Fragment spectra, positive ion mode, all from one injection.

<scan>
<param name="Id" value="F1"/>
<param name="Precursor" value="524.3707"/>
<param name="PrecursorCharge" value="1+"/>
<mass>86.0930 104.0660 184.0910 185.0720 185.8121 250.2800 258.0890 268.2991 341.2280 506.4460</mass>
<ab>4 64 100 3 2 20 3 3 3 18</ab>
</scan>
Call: The ion is C26H55NO7P+. A better scan would help confirm this. Some main peaks are unassigned, so the spectrum may be mixed. Eluted at 25.5 min.

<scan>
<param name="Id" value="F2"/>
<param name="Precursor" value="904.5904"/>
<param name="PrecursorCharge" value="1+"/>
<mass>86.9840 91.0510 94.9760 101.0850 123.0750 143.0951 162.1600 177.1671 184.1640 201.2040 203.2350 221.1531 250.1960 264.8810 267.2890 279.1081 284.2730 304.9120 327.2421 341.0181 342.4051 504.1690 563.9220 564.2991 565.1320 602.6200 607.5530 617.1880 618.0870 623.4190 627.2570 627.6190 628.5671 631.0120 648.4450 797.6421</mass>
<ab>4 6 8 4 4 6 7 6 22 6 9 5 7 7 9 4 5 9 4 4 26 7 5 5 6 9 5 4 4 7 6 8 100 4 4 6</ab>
<annotation>"" "" "" "" "" "" "" "" "" "" "" "C14H21O2+" "" "" "" "" "" "" "" "" "" "" "" "" "" "C41H80NO+" "" "" "" "" "" "" "" "" "" ""</annotation>
</scan>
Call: Tentative composition C47H87NO13P+. Eluted at 25.5 min.

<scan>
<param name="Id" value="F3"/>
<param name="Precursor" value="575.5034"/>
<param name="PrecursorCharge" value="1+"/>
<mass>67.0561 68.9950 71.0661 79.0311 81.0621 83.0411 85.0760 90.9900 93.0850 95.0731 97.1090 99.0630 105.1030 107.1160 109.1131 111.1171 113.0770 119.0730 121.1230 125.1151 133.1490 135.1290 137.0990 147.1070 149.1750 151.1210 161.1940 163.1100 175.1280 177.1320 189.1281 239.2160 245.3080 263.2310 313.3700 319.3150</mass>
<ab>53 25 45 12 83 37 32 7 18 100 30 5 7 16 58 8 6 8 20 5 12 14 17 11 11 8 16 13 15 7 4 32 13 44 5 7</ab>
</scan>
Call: No annotation. Eluted at 25.6 min.

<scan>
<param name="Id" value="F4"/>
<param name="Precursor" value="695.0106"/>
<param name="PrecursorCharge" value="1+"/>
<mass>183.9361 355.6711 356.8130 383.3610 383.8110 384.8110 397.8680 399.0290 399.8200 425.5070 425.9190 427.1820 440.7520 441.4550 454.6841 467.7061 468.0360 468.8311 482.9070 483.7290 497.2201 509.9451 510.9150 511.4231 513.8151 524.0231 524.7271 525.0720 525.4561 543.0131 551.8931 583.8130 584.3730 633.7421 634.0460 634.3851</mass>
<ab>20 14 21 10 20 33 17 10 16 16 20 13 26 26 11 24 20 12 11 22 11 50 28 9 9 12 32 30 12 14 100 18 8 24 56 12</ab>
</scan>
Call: Reads as inorganic or metal-containing ion. Eluted at 25.6 min.

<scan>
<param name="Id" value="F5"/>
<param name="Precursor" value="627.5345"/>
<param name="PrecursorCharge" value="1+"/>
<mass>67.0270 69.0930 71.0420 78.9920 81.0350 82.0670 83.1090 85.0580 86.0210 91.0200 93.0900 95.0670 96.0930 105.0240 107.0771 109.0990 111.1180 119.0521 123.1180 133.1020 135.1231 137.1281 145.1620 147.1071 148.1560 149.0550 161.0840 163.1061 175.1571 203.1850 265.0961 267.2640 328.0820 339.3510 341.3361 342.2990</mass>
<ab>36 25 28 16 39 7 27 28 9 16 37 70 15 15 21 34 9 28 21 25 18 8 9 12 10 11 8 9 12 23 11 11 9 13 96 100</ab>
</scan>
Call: The ion is C41H71O4+. A better scan would help confirm this. Some main peaks are unassigned, so the spectrum may be mixed. Eluted at 25.6 min.

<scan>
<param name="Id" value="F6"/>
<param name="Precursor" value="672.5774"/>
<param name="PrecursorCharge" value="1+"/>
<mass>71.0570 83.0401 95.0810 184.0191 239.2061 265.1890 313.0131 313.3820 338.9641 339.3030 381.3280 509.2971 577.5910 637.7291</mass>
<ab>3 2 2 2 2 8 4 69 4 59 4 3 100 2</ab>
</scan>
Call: The ion is C39H78NO7+. A better scan would help confirm this. Some main peaks are unassigned, so the spectrum may be mixed. Eluted at 25.6 min.

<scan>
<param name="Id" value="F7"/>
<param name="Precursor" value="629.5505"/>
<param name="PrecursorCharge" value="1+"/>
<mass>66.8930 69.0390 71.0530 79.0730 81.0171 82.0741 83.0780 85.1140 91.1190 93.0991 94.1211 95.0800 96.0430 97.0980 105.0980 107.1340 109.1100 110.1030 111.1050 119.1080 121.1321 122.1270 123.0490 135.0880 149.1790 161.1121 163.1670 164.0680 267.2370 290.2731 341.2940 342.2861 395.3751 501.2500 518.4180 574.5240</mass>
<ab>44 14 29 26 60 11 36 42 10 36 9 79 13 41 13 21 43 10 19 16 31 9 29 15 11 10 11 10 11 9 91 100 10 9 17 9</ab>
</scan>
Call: Tentative composition C41H73O4+. A better scan would help confirm this. Some main peaks are unassigned, so the spectrum may be mixed. Eluted at 25.6 min.

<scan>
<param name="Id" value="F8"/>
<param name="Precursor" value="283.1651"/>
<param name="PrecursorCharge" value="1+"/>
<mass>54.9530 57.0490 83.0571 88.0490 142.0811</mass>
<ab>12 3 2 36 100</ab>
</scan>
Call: Tentative composition C14H23N2O4+. A better scan would help confirm this. Some main peaks are unassigned, so the spectrum may be mixed. Eluted at 25.6 min.

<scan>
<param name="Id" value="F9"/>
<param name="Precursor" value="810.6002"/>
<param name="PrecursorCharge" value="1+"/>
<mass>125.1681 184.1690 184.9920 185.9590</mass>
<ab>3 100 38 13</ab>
<annotation>"" "C11H22NO+" "" ""</annotation>
</scan>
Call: Probably PC 38:4, C46H84NO8P, as [M+H]+. Eluted at 25.6 min.

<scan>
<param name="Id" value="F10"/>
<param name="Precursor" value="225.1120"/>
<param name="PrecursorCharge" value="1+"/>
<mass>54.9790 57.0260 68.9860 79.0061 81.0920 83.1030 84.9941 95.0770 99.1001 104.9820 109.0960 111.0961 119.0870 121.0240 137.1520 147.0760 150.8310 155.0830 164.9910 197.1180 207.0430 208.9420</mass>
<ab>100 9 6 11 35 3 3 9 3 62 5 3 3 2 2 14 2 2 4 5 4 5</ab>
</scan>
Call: The ion is C12H17O4+. A better scan would help confirm this. Eluted at 25.6 min.

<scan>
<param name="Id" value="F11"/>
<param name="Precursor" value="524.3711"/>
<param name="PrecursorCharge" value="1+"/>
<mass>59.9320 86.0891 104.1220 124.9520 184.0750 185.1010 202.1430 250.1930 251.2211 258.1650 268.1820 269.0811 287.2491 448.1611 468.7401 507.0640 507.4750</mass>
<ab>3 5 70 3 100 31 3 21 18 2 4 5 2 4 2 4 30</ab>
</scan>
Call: The ion is C26H55NO7P+. Some main peaks are unassigned, so the spectrum may be mixed. Eluted at 25.6 min.

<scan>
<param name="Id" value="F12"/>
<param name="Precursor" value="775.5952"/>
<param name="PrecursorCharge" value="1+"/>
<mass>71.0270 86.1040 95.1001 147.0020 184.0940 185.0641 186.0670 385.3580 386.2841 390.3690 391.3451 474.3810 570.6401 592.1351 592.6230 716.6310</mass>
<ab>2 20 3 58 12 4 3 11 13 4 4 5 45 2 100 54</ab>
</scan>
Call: Probably PC 34:2, C42H80NO8P, as [M+NH4]+. Eluted at 25.6 min.

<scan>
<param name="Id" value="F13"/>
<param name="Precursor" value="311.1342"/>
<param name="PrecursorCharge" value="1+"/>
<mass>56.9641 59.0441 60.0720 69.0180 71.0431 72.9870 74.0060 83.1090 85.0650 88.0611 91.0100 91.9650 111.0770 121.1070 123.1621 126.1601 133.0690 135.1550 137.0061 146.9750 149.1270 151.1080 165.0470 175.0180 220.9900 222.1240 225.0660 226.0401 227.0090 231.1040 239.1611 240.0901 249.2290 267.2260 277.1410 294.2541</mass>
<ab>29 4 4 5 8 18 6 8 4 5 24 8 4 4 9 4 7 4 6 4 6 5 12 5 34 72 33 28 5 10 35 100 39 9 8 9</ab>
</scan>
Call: Reads as siloxane background ion. A better scan would help confirm this. Eluted at 25.6 min.

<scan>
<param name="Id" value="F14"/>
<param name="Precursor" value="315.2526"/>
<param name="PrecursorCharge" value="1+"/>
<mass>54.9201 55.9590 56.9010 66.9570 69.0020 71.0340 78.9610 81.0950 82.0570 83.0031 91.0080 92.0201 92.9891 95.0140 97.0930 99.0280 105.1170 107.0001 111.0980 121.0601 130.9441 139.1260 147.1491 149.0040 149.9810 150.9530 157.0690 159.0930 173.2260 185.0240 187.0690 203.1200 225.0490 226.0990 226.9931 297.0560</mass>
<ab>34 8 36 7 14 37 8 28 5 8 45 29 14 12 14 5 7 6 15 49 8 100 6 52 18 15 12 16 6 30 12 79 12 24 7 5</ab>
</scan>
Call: Tentative composition C18H35O4+. A better scan would help confirm this. Some main peaks are unassigned, so the spectrum may be mixed. Eluted at 25.5 min.

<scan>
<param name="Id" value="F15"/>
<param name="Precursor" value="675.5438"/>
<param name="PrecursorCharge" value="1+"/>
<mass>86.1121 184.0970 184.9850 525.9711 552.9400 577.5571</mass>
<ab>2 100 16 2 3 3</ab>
<annotation>"" "C9H14NO3+" "" "" "" ""</annotation>
</scan>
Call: Tentative composition C37H76N2O6P+. Eluted at 25.6 min.

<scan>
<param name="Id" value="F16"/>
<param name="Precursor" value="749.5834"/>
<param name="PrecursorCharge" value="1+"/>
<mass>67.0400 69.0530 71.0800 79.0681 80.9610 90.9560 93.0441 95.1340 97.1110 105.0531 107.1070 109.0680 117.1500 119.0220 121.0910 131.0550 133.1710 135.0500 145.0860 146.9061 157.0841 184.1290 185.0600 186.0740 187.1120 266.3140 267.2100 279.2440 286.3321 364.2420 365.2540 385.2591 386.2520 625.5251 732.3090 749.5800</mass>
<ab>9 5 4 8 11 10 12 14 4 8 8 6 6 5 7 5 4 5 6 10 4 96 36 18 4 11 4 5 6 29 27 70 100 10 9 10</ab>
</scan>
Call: Not annotated. Eluted at 25.6 min.

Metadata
Sample origin: Homo sapiens
Acquired on: Orbitrap Eclipse
Method: MS/MS in quadrupole linear ion trap
Material: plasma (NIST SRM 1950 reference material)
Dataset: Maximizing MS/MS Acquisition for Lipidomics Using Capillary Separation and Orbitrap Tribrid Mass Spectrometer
